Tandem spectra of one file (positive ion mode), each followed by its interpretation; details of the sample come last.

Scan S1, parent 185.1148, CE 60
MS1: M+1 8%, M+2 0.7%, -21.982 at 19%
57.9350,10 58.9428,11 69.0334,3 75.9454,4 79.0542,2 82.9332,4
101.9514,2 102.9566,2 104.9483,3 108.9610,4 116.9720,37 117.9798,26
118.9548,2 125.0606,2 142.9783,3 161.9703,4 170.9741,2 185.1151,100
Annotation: Ion formula C8H18NaO3+; adduct and structure open. Another ion of the same compound would help confirm this. RT = 3.3 min

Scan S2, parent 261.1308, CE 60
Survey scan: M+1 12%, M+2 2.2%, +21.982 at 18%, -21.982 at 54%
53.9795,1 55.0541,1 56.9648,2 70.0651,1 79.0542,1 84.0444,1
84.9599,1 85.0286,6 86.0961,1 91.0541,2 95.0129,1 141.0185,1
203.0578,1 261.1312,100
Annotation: Small ions: 91.0541 C7H7+, 86.0961 C5H12N+, 84.0444 C4H6NO+, 79.0542 C6H7+, 70.0651 C4H8N+, 55.0541 C4H7+. No formula scored well. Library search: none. RT = 3.5 min

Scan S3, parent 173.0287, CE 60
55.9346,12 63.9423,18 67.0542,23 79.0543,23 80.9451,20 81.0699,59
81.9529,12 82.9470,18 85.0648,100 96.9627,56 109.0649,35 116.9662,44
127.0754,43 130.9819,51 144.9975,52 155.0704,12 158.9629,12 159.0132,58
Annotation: Likely inorganic or metal-containing ion. A better scan would help confirm this. The spectrum may be mixed. RT = 3.6 min

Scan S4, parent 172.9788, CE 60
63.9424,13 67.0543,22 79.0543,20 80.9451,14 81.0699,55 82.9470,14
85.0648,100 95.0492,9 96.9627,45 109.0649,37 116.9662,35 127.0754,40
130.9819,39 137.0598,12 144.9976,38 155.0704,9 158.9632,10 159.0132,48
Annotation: Likely inorganic or metal-containing ion. The spectrum may be mixed. RT = 3.6 min

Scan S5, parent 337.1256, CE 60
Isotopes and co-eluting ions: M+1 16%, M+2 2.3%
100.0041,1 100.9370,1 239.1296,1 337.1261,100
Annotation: Ion formula C15H22NaO7+; adduct and structure open. Another ion of the same compound would help confirm this. RT = 3.6 min

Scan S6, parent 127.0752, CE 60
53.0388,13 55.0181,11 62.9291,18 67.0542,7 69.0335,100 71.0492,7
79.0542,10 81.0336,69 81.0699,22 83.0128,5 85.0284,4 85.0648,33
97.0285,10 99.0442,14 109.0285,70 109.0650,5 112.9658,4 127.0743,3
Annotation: Ion C7H11O2+, likely [M+H]+ of C7H10O2; structure open. The spectrum may be mixed. RT = 3.6 min.
Chance of each structure for C7H10O2 [M+H]+: 2-(Ethoxymethyl)furan, CCOCc1ccco1, p=0.14; 6-oxohept-3-enal, CC(=O)CC=CCC=O, p=0.14; 4-hydroxyhepta-3,5-dien-2-one, CC=CC(O)=CC(C)=O, p=0.12; something else, p=0.60
Peaks: 127.0743 C7H11O2+ precursor; 109.0650 C7H9O+ (loss of H2O); 99.0442 C5H7O2+ (loss of C2H4); 97.0285 C5H5O2+ (loss of C2H6); 85.0648 C5H9O+ (loss of C2H2O); 85.0284 C4H5O2+ (loss of C3H6); 83.0128 C4H3O2+ (loss of C3H8); 81.0699 C6H9+ (loss of CH2O2); 81.0336 C5H5O+ (loss of C2H6O); 79.0542 C6H7+ (loss of CH4O2); 71.0492 C4H7O+ (loss of C3H4O); 69.0335 C4H5O+ (loss of C3H6O); 67.0542 C5H7+ (loss of C2H4O2); 55.0181 C3H3O+ (loss of C4H8O); 53.0388 C4H5+ (loss of C3H6O2)

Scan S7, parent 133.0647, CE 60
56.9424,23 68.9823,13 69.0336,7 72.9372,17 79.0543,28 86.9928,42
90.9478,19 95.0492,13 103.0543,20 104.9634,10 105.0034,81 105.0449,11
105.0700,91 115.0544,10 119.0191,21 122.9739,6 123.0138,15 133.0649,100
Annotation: Ion formula C9H9O+; adduct and structure open. The spectrum may be mixed. RT = 3.6 min

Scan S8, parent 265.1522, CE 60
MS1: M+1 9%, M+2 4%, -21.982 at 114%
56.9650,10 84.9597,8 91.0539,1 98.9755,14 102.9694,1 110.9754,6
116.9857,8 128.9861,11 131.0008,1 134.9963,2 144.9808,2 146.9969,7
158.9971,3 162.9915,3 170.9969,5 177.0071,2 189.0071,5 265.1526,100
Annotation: Ion formula C12H22N2NaO3+; adduct and structure open. Another ion of the same compound would help confirm this. RT = 3.7 min

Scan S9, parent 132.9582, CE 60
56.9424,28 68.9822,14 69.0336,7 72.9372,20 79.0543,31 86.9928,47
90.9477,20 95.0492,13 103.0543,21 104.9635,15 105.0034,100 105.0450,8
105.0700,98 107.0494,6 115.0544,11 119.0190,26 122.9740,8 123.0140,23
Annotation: Probably not a sample metabolite as such: iron adduct ion, FeC2H5O3+. A better scan would help confirm this. The spectrum may be mixed. RT = 3.6 min

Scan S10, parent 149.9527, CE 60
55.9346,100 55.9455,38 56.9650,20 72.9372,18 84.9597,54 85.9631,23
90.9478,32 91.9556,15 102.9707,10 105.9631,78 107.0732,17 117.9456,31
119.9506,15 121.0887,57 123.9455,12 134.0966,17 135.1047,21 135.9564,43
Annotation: Likely inorganic or metal-containing ion. The spectrum may be mixed. RT = 3.7 min

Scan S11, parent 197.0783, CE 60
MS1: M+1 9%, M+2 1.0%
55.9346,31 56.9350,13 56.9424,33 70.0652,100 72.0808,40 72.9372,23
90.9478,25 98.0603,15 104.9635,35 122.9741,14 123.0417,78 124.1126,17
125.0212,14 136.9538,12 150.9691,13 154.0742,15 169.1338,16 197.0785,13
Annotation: No formula scored well. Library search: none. RT = 3.3 min

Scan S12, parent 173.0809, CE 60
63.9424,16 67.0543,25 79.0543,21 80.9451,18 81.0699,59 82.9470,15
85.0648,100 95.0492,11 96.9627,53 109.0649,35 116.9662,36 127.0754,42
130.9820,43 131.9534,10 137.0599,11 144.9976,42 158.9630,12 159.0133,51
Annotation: Tentative composition C8H13O4+. The spectrum may be mixed. RT = 3.6 min.
Peaks: 137.0599 C8H9O2+ (loss of 2 H2O); 127.0754 C7H11O2+ (loss of CH2O2); 109.0649 C7H9O+ (loss of CH2O2 + H2O); 95.0492 C6H7O+ (loss of C2H6O3); 85.0648 C5H9O+ (loss of C3H4O3); 81.0699 C6H9+ (loss of C2H4O4); 79.0543 C6H7+ (loss of C2H6O4); 67.0543 C5H7+

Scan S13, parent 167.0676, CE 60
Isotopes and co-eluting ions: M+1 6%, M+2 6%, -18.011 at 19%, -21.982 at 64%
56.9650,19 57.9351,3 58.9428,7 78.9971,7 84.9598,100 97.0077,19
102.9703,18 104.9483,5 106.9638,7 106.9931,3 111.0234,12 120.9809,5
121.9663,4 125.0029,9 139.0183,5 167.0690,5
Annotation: Ion formula C7H12NaO3+; adduct and structure open. Another ion of the same compound would help confirm this. Much of the strong signal is not assigned to this ion. RT = 3.7 min

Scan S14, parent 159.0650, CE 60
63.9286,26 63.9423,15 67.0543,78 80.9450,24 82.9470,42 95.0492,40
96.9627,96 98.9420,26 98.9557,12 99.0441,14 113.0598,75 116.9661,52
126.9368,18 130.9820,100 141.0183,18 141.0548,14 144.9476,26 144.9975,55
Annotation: Tentative composition C7H11O4+. Much of the strong signal is not assigned to this ion. The spectrum may be mixed. RT = 3.4 min

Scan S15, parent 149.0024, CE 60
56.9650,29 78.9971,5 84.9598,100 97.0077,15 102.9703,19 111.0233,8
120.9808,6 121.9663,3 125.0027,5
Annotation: Probably not a sample metabolite as such: calcium adduct ion, CaC5H5N2O+. The spectrum may be mixed. RT = 3.5 min

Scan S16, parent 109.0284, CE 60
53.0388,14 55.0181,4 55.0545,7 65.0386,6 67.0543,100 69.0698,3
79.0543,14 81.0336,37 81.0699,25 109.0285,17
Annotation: Ion formula C6H5O2+; adduct and structure open. Much of the strong signal is not assigned to this ion. The spectrum may be mixed. RT = 3.4 min

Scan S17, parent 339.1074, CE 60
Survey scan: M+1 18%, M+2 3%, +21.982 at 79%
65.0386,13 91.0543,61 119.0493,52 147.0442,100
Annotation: [M+H]+ of C16H18O8; a weak lead is 4-P-Coumaroylquinic acid, O=C(C=Cc1ccc(O)cc1)OC1C(O)CC(O)(C(=O)O)CC1O or something close to it. RT = 3.5 min.
Chance of each structure for C16H18O8 [M+H]+: O=C(C=Cc1ccc(O)cc1)OC1CC(O)(C(=O)O)CC(O)C1O, p=0.30; 4-P-Coumaroylquinic acid, O=C(C=Cc1ccc(O)cc1)OC1C(O)CC(O)(C(=O)O)CC1O, p=0.12; something else, p=0.58
Peaks: 147.0442 C9H7O2+; 119.0493 C8H7O+; 91.0543 C7H7+; 65.0386 C5H5+

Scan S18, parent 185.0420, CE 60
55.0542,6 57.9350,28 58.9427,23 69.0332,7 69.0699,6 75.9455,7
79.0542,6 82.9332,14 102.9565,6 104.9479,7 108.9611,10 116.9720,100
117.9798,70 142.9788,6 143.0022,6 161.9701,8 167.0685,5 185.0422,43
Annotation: Tentative composition C6H10NaO5+. A better scan would help confirm this. The spectrum may be mixed. RT = 3.4 min

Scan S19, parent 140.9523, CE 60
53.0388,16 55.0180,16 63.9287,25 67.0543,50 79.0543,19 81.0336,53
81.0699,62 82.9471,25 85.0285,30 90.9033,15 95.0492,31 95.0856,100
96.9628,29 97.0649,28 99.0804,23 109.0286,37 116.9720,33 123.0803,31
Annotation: No formula scored well. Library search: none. The spectrum may be mixed. RT = 3.6 min

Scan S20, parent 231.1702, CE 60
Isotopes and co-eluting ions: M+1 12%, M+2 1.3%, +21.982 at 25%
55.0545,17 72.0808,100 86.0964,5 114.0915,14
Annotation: [M+H]+ of C11H22N2O3; a weak lead is Valylleucine, CC(C)CC(NC(=O)C(N)C(C)C)C(=O)O or something close to it. Class: Carboxylic acids and derivatives. RT = 3.7 min.
Chance of each structure for C11H22N2O3 [M+H]+: Valylleucine, CC(C)CC(NC(=O)C(N)C(C)C)C(=O)O, p=0.58; ValylIsoleucine, CCC(C)C(NC(=O)C(N)C(C)C)C(=O)O, p=0.04; something else, p=0.38
Peaks: 114.0915 C6H12NO+; 86.0964 C5H12N+; 72.0808 C4H10N+; 55.0545 C4H7+

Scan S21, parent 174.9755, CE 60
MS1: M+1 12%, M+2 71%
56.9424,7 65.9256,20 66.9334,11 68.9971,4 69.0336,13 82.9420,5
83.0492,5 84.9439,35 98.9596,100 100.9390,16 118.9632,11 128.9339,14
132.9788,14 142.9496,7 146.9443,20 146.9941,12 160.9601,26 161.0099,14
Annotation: Likely inorganic or metal-containing ion. RT = 3.5 min

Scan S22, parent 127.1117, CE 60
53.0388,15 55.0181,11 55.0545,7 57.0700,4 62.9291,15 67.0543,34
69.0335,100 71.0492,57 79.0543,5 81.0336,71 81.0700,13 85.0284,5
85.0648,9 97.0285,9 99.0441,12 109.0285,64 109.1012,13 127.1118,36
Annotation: Ion C8H15O+, likely [M+H]+ of C8H14O; structure open. The spectrum may be mixed. RT = 3.3 min.
Chance of each structure for C8H14O [M+H]+: Oct-1-en-3-one, C=CC(=O)CCCCC, p=0.06; 2-Octen-4-one, CC=CC(=O)CCCC, p=0.06; something else, p=0.88
Peaks: 127.1118 C8H15O+ precursor; 109.1012 C8H13+ (loss of H2O); 85.0648 C5H9O+ (loss of C3H6); 81.0700 C6H9+ (loss of C2H6O); 79.0543 C6H7+ (loss of C2H8O); 71.0492 C4H7O+ (loss of C4H8); 69.0335 C4H5O+ (loss of C4H10); 67.0543 C5H7+ (loss of C3H8O); 55.0545 C4H7+ (loss of C4H8O); 55.0181 C3H3O+ (loss of C5H12); 53.0388 C4H5+ (loss of C4H10O)

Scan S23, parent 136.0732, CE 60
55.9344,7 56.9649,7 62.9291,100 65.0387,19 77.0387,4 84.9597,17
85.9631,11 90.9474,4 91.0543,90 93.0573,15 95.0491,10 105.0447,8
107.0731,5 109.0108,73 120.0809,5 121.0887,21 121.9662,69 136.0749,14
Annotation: Ion formula C6H11NNaO+; adduct and structure open. Another ion of the same compound would help confirm this. The spectrum may be mixed. RT = 3.4 min

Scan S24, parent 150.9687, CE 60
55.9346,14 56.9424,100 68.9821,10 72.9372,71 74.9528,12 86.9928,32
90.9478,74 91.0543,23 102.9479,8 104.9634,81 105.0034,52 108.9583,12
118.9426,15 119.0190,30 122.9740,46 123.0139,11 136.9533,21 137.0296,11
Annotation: Precursor loses CO to 122.9740, CH2O2 to 104.9634, C2H4O2 to 90.9478. No formula scored well. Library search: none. The spectrum may be mixed. RT = 3.4 min

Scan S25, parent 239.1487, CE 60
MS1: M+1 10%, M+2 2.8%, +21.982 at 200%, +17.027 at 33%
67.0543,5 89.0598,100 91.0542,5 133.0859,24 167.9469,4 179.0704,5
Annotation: Tentatively pentaethylene glycol, OCCOCCOCCOCCOCCO (C10H22O6, [M+H]+). RT = 3.6 min.
Chance of each structure for C10H22O6 [M+H]+: pentaethylene glycol, OCCOCCOCCOCCOCCO, p=0.51; something else, p=0.49
Peaks: 133.0859 C6H13O3+; 91.0542 C7H7+; 89.0598 C4H9O2+; 67.0543 C5H7+

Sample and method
Sample origin: Cormus domestica
Mass spectrometer: Thermo Q Exactive Orbitrap
Study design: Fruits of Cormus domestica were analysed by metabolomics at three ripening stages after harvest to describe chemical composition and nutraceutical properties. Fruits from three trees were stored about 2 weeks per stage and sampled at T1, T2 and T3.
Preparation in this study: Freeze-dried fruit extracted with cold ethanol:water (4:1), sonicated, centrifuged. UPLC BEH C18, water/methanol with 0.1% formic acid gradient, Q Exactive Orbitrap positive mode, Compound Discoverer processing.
Sample: extract: ethanol:water 4:1; time: T3 (ripening stage 3); method: positive mode, data-dependent top5 MS2; material: fruit
Project: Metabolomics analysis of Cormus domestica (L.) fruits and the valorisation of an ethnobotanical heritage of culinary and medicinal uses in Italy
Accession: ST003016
